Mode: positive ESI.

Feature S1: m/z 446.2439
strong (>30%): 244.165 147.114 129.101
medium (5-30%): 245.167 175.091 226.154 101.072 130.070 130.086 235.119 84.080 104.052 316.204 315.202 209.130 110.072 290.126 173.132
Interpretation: Likely formula C19H35N5O5S ([M+H]+, ion C19H36N5O5S+). Class: Polypeptides. A better scan would help confirm this. (p = 0.92). RT 28 s.
Peak assignments: m/z 84.080 C5H10N+ | m/z 101.072 C4H9N2O+ | m/z 104.052 C4H10NS+ | m/z 110.072 C5H8N3+ | m/z 129.101 C6H13N2O+ | m/z 130.086 C6H12NO2+ | m/z 173.132 C13H17+ | m/z 226.154 C11H20N3O2+ | m/z 244.165 C11H22N3O3+ | m/z 290.126 C10H20N5O3S+ | m/z 315.202 C14H27N4O4+ | m/z 316.204 C15H30N3O2S+
Structure candidates for C19H35N5O5S [M+H]+, most likely first: 0.19 CSCCC(N)C(=O)NC(C)C(=O)N1CCCC1C(=O)NC(CCCCN)C(=O)O (in silico) | 0.81 not listed

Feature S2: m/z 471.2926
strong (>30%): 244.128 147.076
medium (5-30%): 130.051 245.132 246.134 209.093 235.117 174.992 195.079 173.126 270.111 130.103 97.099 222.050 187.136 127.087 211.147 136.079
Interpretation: Ion formula probably C21H39N6O6+. (p = 0.50). RT 31 s.
Peak assignments: m/z 127.087 C6H11N2O+ | m/z 130.051 C5H8NO3+ | m/z 147.076 C5H11N2O3+ | m/z 195.079 C14H11O+ | m/z 209.093 C10H13N2O3+ | m/z 211.147 C16H19+ | m/z 222.050 C9H8N3O4+ | m/z 244.128 C10H18N3O4+

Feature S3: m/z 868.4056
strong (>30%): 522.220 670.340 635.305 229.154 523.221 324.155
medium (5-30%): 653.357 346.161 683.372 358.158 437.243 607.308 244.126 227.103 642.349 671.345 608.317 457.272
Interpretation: Ion formula probably C37H58N9O15+. This ion alone may not settle the call. (p = 0.64). RT 196 s.
Peak assignments: m/z 229.154 C11H21N2O3+

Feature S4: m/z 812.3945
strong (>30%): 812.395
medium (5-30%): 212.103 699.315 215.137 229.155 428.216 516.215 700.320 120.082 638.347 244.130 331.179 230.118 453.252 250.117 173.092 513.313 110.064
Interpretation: Ion formula probably C41H55N7NaO9+. This ion alone may not settle the call. (p = 0.71). RT 250 s.

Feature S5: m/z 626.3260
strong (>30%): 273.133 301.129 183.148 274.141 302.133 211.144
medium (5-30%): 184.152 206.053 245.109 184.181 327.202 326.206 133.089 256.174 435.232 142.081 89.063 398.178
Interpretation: Likely formula C31H43N7O7 ([M+H]+, ion C31H44N7O7+). A better scan would help confirm this. (p = 0.72). RT 293 s.
Peak assignments: m/z 183.148 C10H19N2O+ | m/z 184.181 C10H22N3+ | m/z 211.144 C11H19N2O2+ | m/z 245.109 C5H17N4O7+ | m/z 327.202 C15H27N4O4+ | m/z 435.232 C20H31N6O5+

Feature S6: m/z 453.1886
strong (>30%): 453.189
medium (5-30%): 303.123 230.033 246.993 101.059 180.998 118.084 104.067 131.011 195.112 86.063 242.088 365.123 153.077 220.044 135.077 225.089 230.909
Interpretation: Ion formula probably C24H30NaO7+. This ion alone may not settle the call. RT 347 s.

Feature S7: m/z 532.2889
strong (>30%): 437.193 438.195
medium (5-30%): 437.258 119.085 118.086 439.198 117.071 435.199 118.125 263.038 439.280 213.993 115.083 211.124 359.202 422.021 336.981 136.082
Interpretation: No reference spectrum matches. No confident formula. Small ions: 118.086 C5H12NO2+. RT 369 s.

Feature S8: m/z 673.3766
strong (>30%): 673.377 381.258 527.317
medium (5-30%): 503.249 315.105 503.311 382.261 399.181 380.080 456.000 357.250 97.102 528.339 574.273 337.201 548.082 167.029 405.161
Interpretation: Likely formula C32H58O13 ([M+Na]+, ion C32H58NaO13+). (p = 0.73). RT 412 s.
Peak assignments: m/z 97.102 C7H13+ | m/z 337.201 C19H29O5+ | m/z 381.258 C20H38NaO5+ | m/z 405.161 C14H29O13+ | m/z 527.317 C26H48NaO9+ | m/z 673.377 C32H58NaO13+ precursor
Structure candidates for C32H58O13 [M+Na]+, most likely first: 0.38 Rha-Rha-C10-C10, CCCCCCCC(CC(=O)O)OC(=O)CC(CCCCCCC)OC1OC(C)C(O)C(O)C1OC1OC(C)C(O)C(O)C1O | 0.10 CCCCCCCC(CC(=O)O)OC(=O)CC(CCCCCCC)OC1OC(C)C(O)C(OC2OC(C)C(O)C(O)C2O)C1O | 0.07 CCCCCC(C)C(CC(=O)O)OC(=O)CC(OC1OC(C)C(O)C(O)C1OC1OC(C)C(O)C(O)C1O)C(C)CCCCC | 0.04 CC1OC(OC2C(OCCCCCCCCCC(=O)OCCCCCCCCCC(=O)O)OC(C)C(O)C2O)C(O)C(O)C1O | 0.41 not listed

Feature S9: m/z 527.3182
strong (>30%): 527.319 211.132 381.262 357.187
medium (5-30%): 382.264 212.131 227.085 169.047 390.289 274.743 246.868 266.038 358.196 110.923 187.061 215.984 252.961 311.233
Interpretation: [M+Na]+ of C26H48O9; a weak lead is Rha-C10-C10, CCCCCCCC(CC(=O)O)OC(=O)CC(CCCCCCC)OC1OC(C)C(O)C(O)C1O or something close to it. (p = 0.54). RT 443 s.
Peak assignments: m/z 169.047 C6H10NaO4+ | m/z 187.061 C8H11O5+ | m/z 527.319 C26H48NaO9+ precursor
Structure candidates for C26H48O9 [M+Na]+, most likely first: 0.54 Rha-C10-C10, CCCCCCCC(CC(=O)O)OC(=O)CC(CCCCCCC)OC1OC(C)C(O)C(O)C1O | 0.06 CC1OC(OCCCCCCCCCC(=O)OCCCCCCCCCC(=O)O)C(O)C(O)C1O | 0.06 CCCCCCCCC(OC(=O)CC(CCCCCCC)OC1OC(C)C(O)C(O)C1O)C(=O)O | 0.34 not listed

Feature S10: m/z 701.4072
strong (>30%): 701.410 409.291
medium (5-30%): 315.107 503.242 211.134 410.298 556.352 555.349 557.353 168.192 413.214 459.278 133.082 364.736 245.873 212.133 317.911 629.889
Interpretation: Ion formula probably C34H62NaO13+. (p = 0.70). RT 454 s.
Peak assignments: m/z 211.134 C12H19O3+ | m/z 315.107 C14H19O8+ | m/z 459.278 C20H43O11+ | m/z 503.242 C22H40NaO11+ | m/z 555.349 C28H52NaO9+ | m/z 701.410 C34H62NaO13+ precursor

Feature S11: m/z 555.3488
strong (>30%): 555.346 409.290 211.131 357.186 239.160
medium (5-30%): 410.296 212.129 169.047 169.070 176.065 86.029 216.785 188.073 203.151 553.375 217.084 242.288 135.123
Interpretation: Ion formula probably C28H52NaO9+. A better scan would help confirm this. (p = 0.82). RT 488 s.
Peak assignments: m/z 169.047 C6H10NaO4+ | m/z 169.070 C5H13O6+ | m/z 239.160 C12H24NaO3+ | m/z 357.186 C16H30NaO7+ | m/z 409.290 C22H42NaO5+ | m/z 555.346 C28H52NaO9+ precursor

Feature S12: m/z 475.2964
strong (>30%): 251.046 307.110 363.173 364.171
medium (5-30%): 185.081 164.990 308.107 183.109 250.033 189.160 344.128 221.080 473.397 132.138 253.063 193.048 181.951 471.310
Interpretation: Ion formula probably C28H44O4P+. RT 499 s.

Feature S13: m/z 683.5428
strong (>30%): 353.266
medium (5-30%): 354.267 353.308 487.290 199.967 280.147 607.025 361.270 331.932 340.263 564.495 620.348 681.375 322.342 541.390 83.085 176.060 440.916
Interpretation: Composition C38H76NaO8+; not identified further. A better scan would help confirm this. (p = 0.97). RT 506 s.
Peak assignments: m/z 83.085 C6H11+

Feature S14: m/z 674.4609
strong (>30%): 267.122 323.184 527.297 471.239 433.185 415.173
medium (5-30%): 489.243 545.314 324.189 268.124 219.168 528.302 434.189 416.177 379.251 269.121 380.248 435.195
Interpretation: Ion formula probably C39H64NO8+. This ion alone may not settle the call. (p = 0.72). RT 512 s.
Peak assignments: m/z 267.122 C14H19O5+ | m/z 269.121 C10H21O8+ | m/z 323.184 C18H27O5+ | m/z 433.185 C23H29O8+ | m/z 489.243 C27H37O8+

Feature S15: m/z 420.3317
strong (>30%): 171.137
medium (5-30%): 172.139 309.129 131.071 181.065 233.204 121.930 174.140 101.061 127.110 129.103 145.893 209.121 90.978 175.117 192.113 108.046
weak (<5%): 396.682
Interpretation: Ion formula probably C22H46NO6+. (p = 0.58). RT 516 s.
Peak assignments: m/z 131.071 C6H11O3+ | m/z 171.137 C10H19O2+

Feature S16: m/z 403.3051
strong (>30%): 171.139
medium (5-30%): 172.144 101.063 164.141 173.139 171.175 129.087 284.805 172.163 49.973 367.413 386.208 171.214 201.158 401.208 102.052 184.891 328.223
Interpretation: Ion formula probably C22H43O6+. A better scan would help confirm this. RT 516 s.

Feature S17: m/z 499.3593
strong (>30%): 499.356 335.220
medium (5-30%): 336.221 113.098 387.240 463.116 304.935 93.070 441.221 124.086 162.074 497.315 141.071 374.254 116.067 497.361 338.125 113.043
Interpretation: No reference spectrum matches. No confident formula. Small ions: 93.070 C7H9+. RT 534 s.

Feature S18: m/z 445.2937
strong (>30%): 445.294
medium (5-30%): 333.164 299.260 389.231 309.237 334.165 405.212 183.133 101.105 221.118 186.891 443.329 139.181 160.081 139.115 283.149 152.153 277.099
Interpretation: Ion formula probably C25H42NaO5+. This ion alone may not settle the call. RT 537 s.

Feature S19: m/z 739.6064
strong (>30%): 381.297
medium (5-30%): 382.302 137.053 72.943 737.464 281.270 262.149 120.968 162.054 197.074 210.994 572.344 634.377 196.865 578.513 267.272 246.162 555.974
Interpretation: Composition C42H84NaO8+; not identified further. A better scan would help confirm this. Much of the strong signal is not assigned to this ion. RT 551 s.

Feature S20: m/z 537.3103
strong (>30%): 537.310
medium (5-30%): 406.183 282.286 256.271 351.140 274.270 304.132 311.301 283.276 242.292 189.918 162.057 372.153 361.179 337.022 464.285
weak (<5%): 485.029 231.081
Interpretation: Ion formula probably C31H47NaO4P+. This ion alone may not settle the call. RT 573 s.

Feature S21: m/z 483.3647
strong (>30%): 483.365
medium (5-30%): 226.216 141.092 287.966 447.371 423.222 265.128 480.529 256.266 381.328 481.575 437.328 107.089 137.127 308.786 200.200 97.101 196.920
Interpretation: Ion formula probably C26H52NaO6+. This ion alone may not settle the call. RT 578 s.

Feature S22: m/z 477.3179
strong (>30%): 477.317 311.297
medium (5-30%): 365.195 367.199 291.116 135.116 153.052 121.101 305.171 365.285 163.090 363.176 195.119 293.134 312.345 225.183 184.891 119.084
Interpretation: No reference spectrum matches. No confident formula. Small ions: 135.116 C10H15+, 121.101 C9H13+. RT 578 s.

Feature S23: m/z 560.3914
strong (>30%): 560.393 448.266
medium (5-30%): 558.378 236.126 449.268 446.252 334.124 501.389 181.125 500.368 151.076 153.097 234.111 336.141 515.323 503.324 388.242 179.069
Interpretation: Likely formula C31H55NO6 ([M+Na]+, ion C31H55NNaO6+). A better scan would help confirm this. (p = 0.71). RT 579 s.
Peak assignments: m/z 179.069 C10H11O3+ | m/z 234.111 C13H16NO3+ | m/z 334.124 C15H21NNaO6+ | m/z 336.141 C15H23NNaO6+ | m/z 388.242 C21H35NNaO4+ | m/z 446.252 C23H37NNaO6+ | m/z 448.266 C23H39NNaO6+ | m/z 500.368 C29H51NNaO4+ (C2H4O2 lost) | m/z 501.389 C30H54NaO4+ (CHNO2 lost) | m/z 560.393 C31H55NNaO6+ precursor

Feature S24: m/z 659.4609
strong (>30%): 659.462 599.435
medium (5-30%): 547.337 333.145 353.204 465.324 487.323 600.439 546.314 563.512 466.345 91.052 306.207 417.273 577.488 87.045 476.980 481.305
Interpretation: Likely formula C36H64N2O7 ([M+Na]+, ion C36H64N2NaO7+). A better scan would help confirm this. (p = 0.82). RT 584 s.
Peak assignments: m/z 87.045 C4H7O2+ | m/z 306.207 C18H28NO3+ | m/z 466.345 C25H49NNaO5+ | m/z 547.337 C28H48N2NaO7+ | m/z 599.435 C34H60N2NaO5+ (C2H4O2 lost) | m/z 659.462 C36H64N2NaO7+ precursor

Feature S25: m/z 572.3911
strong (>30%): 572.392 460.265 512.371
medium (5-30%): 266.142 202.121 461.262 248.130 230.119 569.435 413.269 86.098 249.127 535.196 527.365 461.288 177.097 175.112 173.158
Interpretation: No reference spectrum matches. No confident formula. Mass differences fit CH3NO to 527.365, C2H4O2 to 512.371. RT 593 s.

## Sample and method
Study organism: Homo sapiens
MS platform: maXis
Preparation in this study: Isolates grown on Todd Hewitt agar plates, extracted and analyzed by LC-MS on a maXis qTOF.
Medium: Todd Hewitt agar
Material: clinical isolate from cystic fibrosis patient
Data set: CF Strains Todd Hewitt Agar
